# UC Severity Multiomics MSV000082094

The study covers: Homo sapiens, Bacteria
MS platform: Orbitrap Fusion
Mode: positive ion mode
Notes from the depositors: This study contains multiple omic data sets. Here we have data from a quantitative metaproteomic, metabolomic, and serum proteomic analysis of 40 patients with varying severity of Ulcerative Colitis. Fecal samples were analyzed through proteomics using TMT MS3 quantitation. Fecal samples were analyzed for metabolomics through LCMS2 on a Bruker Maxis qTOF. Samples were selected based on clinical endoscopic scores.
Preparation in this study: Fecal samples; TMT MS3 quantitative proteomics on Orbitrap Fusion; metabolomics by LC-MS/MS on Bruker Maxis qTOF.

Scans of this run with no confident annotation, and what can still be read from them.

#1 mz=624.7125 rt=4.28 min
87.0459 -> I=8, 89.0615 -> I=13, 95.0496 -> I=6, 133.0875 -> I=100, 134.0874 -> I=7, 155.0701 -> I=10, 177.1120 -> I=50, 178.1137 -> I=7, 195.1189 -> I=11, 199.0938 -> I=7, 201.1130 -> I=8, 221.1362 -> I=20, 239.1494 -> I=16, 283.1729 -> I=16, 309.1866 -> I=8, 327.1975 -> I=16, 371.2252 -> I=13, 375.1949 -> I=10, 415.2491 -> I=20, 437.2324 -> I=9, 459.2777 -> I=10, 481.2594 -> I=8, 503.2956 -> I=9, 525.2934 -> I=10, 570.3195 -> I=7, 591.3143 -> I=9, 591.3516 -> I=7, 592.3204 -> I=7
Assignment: By mass alone: 95.0496 C6H7O+.

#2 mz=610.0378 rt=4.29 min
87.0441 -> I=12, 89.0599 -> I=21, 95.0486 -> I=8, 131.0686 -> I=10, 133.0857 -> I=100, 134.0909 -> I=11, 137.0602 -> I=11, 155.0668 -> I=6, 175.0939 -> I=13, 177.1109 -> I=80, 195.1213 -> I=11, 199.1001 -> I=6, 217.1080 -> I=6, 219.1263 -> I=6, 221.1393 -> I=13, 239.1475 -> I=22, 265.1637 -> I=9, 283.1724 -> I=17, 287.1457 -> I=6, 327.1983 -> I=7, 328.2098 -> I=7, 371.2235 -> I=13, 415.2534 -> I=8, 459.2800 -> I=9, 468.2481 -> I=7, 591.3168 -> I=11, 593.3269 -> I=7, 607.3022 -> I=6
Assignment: By mass alone: 137.0602 C8H9O2+, 89.0599 C4H9O2+, 87.0441 C4H7O2+.

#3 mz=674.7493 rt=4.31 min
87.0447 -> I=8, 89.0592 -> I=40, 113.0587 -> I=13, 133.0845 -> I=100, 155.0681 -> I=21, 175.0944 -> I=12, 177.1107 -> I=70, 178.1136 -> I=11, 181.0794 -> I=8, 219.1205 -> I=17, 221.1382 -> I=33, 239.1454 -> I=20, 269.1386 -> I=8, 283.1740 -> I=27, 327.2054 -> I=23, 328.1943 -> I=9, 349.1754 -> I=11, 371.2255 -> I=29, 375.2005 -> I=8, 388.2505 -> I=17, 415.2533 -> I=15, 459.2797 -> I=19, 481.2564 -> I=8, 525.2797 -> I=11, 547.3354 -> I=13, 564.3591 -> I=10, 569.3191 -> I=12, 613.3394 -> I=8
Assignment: By mass alone: 89.0592 C4H9O2+, 87.0447 C4H7O2+.

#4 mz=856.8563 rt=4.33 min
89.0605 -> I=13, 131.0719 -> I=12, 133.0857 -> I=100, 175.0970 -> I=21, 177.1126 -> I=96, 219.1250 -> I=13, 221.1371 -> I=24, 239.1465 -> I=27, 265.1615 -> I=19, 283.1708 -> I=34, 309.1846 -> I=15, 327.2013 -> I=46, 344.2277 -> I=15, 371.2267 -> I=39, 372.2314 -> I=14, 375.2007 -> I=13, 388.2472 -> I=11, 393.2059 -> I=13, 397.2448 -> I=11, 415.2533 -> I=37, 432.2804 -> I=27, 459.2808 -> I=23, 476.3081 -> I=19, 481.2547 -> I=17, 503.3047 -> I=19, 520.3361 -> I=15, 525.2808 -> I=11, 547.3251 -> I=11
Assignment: By mass alone: 89.0605 C4H9O2+.

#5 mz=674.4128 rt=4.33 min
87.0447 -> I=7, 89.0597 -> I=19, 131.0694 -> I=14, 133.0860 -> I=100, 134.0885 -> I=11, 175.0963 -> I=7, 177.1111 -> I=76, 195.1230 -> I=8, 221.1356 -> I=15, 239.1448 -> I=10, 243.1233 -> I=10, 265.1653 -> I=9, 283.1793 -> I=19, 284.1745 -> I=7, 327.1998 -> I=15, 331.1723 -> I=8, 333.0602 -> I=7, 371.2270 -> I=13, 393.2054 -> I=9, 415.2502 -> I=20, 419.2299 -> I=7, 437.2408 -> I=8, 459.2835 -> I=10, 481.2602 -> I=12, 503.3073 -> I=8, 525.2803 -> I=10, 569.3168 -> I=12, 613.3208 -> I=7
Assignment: By mass alone: 133.0860 C6H13O3+, 89.0597 C4H9O2+, 87.0447 C4H7O2+.

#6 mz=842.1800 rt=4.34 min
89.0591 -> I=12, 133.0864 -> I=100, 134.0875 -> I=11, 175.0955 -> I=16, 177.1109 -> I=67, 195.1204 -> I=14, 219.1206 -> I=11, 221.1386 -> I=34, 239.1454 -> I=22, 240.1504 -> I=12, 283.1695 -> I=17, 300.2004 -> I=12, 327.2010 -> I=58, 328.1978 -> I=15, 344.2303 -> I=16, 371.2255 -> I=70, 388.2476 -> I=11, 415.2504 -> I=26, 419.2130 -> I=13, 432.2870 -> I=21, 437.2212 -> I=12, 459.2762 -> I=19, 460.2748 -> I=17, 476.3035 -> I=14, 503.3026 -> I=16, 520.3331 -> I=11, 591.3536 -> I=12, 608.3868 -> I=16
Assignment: By mass alone: 133.0864 C6H13O3+, 89.0591 C4H9O2+.

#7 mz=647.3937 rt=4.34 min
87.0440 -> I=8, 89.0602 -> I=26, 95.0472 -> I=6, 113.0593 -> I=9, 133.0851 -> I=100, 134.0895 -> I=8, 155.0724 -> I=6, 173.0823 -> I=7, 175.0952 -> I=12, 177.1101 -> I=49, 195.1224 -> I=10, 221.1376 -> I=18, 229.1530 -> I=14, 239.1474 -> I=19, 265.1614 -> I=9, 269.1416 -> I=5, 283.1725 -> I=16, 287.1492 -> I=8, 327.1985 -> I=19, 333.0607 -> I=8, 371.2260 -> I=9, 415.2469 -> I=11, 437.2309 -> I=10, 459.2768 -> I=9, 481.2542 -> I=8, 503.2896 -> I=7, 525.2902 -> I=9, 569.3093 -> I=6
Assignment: By mass alone: 89.0602 C4H9O2+, 87.0440 C4H7O2+.

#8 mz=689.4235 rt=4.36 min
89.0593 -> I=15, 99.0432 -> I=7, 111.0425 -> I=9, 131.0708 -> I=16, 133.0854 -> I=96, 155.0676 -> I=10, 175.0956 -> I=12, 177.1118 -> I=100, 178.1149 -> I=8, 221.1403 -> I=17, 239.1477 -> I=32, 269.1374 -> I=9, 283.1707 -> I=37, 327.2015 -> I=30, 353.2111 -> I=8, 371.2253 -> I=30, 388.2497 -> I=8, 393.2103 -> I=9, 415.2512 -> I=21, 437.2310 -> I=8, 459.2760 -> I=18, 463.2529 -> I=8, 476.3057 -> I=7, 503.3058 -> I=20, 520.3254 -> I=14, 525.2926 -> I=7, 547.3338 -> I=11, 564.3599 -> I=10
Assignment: By mass alone: 131.0708 C6H11O3+, 89.0593 C4H9O2+.

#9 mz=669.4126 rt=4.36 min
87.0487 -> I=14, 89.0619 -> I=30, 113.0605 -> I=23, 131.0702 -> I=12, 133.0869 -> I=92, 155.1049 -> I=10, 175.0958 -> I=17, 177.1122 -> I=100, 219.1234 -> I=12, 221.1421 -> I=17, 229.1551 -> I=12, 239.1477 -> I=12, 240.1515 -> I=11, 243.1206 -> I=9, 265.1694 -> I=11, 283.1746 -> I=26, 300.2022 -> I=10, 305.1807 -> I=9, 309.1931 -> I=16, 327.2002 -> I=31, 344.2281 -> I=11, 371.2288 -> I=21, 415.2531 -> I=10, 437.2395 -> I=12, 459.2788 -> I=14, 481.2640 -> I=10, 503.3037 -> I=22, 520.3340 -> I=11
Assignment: Best ion formula, uncertain: C34H62NaO11+. The call may need more than this one scan. Confidence 0.53.
Peak assignments: 520.3340 = C28H49NaO7+• | 459.2788 = C20H43O11+ | 437.2395 = C20H37O10+ | 415.2531 = C18H39O10+ | 371.2288 = C16H35O9+ | 327.2002 = C14H31O8+ | 283.1746 = C12H27O7+ | 240.1515 = C17H20O+• | 239.1477 = C10H23O6+ | 229.1551 = C14H22NaO+ | 219.1234 = C10H19O5+ | 177.1122 = C8H17O4+ | 175.0958 = C8H15O4+ | 155.1049 = C7H16NaO2+ | 131.0702 = C6H11O3+ | 113.0605 = C6H9O2+

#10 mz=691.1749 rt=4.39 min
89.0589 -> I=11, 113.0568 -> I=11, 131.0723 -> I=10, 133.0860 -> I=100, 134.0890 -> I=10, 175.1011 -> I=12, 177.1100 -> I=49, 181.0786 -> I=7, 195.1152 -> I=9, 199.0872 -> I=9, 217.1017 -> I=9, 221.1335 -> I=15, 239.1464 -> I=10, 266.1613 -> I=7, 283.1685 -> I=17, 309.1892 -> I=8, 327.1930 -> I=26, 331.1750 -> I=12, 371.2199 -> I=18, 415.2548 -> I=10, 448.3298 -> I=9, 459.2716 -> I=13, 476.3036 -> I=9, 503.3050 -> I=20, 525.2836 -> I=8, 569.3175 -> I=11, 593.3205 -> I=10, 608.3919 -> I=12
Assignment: By mass alone: 133.0860 C6H13O3+, 89.0589 C4H9O2+.

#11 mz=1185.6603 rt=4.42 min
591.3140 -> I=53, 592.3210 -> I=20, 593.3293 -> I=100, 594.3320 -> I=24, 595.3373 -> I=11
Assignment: Best ion formula, uncertain: C66H89N8O12+. This ion alone may not settle the call. Some main peaks are unassigned, so the spectrum may be mixed.

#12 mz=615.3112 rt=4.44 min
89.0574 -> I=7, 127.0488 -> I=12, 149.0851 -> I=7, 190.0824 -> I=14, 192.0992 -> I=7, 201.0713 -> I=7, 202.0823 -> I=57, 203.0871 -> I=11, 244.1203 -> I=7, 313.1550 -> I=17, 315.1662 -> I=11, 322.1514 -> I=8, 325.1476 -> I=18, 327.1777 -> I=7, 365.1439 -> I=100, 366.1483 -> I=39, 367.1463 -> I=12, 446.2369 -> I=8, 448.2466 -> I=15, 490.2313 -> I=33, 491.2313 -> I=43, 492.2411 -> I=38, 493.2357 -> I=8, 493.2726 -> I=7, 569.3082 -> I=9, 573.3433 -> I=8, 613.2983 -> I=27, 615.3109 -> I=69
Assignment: Tentatively Urobilinogen, CCC1=C(C)C(Cc2[nH]c(Cc3[nH]c(CC4NC(=O)C(C)=C4CC)c(C)c3CCC(=O)O)c(CCC(=O)O)c2C)NC1=O (C33H44N4O6, [M+Na]+). Confidence 0.55.
Possible structures for C33H44N4O6 [M+Na]+ (probability): Urobilinogen, CCC1=C(C)C(Cc2[nH]c(Cc3[nH]c(CC4NC(=O)C(C)=C4CC)c(C)c3CCC(=O)O)c(CCC(=O)O)c2C)NC1=O 55% | CCC1=C(C)C(Cc2[nH]c(Cc3[nH]c(CC4NC(=O)C(CC)=C4C)c(C)c3CCC(=O)O)c(CCC(=O)O)c2C)NC1=O 5% | none of these 40%
Peak assignments: 615.3109 = C33H44N4NaO6+ precursor | 569.3082 = C32H42N4NaO4+ (CH2O2 lost) | 492.2411 = C32H32N2O3+• | 325.1476 = C12H22N4NaO5+ | 322.1514 = C17H21N3NaO2+ | 192.0992 = C9H15NNaO2+

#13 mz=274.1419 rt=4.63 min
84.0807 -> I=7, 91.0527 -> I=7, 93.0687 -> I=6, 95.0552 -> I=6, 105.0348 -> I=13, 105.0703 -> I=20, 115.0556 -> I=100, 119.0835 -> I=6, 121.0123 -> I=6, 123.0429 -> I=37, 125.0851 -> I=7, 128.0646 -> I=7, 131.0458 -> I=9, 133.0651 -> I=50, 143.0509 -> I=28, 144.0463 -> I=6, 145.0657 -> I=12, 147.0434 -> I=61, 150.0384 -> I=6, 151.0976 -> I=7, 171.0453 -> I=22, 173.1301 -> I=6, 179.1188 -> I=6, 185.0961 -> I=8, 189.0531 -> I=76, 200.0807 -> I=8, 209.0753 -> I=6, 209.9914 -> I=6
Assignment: Composition C16H20NO3+; not identified further. This scan alone may not settle the call. Confidence 0.97.
Peak assignments: 189.0531 = C11H9O3+ (C5H11N lost) | 185.0961 = C13H13O+ (C3H7NO2 lost) | 147.0434 = C9H7O2+ | 133.0651 = C9H9O+ | 123.0429 = C7H7O2+ | 105.0703 = C8H9+ | 93.0687 = C7H9+ | 84.0807 = C5H10N+

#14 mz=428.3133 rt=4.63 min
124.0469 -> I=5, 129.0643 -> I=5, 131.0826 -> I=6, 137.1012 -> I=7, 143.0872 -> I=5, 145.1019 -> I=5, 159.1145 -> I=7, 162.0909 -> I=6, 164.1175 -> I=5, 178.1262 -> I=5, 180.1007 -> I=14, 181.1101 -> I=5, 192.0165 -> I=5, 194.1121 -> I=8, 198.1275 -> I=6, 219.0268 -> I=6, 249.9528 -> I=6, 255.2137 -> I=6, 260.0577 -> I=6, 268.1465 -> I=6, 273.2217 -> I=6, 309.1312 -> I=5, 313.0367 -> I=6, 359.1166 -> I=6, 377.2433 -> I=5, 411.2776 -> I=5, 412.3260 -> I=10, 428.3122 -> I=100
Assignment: Best ion formula, uncertain: C27H42NO3+.

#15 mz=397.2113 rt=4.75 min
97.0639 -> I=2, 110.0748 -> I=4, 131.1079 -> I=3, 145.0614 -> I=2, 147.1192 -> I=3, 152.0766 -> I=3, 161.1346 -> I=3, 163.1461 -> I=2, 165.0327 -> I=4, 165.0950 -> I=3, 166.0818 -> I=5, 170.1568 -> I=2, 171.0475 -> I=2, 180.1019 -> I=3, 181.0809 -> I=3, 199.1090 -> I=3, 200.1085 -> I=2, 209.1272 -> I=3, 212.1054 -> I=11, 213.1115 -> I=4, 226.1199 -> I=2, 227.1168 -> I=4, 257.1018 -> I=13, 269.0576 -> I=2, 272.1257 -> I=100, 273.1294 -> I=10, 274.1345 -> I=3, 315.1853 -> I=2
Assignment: Best ion formula, uncertain: C23H29N2O4+. This scan alone may not settle the call.

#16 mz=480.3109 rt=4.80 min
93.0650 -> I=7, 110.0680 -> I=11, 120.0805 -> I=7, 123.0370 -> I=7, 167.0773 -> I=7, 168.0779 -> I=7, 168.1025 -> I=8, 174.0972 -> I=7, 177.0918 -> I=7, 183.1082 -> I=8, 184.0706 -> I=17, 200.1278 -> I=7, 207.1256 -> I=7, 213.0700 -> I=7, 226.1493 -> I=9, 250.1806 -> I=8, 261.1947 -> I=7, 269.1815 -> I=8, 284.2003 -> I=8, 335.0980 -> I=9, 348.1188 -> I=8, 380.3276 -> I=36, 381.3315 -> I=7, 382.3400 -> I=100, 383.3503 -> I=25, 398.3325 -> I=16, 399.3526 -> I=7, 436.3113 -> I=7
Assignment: By mass alone: 168.1025 C9H14NO2+, 120.0805 C8H10N+.

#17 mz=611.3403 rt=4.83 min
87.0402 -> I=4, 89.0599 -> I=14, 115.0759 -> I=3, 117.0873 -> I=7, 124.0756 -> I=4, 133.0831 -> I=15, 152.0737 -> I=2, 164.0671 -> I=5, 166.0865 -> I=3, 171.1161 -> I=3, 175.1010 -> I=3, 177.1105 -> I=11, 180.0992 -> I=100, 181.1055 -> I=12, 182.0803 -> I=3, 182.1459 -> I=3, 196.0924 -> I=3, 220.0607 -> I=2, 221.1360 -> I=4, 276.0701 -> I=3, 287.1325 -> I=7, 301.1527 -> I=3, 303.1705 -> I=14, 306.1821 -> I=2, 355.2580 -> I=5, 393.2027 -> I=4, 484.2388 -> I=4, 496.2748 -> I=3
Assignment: Best ion formula, uncertain: C33H47N4O7+. This scan alone may not settle the call. Confidence 0.73.
Peak assignments: 355.2580 = C19H35N2O4+ | 303.1705 = C17H23N2O3+ | 287.1325 = C11H19N4O5+ | 164.0671 = C4H10N3O4+ | 124.0756 = C7H10NO+

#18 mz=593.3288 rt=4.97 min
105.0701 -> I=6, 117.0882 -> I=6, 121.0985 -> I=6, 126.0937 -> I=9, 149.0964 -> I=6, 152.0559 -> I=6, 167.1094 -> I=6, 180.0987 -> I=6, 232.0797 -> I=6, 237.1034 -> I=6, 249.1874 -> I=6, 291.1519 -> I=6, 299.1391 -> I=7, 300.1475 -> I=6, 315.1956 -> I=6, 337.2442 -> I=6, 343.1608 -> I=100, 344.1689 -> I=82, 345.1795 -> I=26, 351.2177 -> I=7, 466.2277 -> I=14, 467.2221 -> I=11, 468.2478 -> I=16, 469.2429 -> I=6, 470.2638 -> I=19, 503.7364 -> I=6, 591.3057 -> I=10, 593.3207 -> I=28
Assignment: Ion C33H45N4O6+, likely [M+H]+ of C33H44N4O6; structure open. This scan alone may not settle the call. Confidence 0.74.
Possible structures for C33H44N4O6 [M+H]+ (probability): Urobilinogen, CCC1=C(C)C(Cc2[nH]c(Cc3[nH]c(CC4NC(=O)C(C)=C4CC)c(C)c3CCC(=O)O)c(CCC(=O)O)c2C)NC1=O 34% | CCC1=C(C)C(Cc2[nH]c(Cc3[nH]c(CC4NC(=O)C(CC)=C4C)c(C)c3CCC(=O)O)c(CCC(=O)O)c2C)NC1=O 4% | C=CC1=C(C)C(Cc2[nH]c(Cc3[nH]c(CC4NC(=O)C(C)C4CC)c(C)c3CCC(=O)O)c(CCC(=O)O)c2C)NC1=O 3% | none of these 59%
Peak assignments: 470.2638 = C26H36N3O5+ | 469.2429 = C25H33N4O5+ | 468.2478 = C26H34N3O5+ | 467.2221 = C31H31O4+ | 345.1795 = C19H25N2O4+ | 344.1689 = C14H24N4O6+• | 343.1608 = C14H23N4O6+ | 337.2442 = C14H33N4O5+ | 315.1956 = C20H27O3+ | 300.1475 = C20H18N3+ | 299.1391 = C17H19N2O3+ | 152.0559 = C4H10NO5+ | 149.0964 = C10H13O+ | 105.0701 = C8H9+

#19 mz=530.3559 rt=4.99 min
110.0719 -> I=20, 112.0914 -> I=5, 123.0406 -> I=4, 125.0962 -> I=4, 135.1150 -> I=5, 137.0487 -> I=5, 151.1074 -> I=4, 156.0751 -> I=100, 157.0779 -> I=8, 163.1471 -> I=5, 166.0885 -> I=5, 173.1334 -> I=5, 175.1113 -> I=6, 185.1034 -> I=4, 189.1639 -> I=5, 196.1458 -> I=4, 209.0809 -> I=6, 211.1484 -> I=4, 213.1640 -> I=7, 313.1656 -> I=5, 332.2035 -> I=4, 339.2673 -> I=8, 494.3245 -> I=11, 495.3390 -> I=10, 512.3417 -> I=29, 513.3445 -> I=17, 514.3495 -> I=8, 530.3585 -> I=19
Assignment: Composition C30H48N3O5+; not identified further. This scan alone may not settle the call.
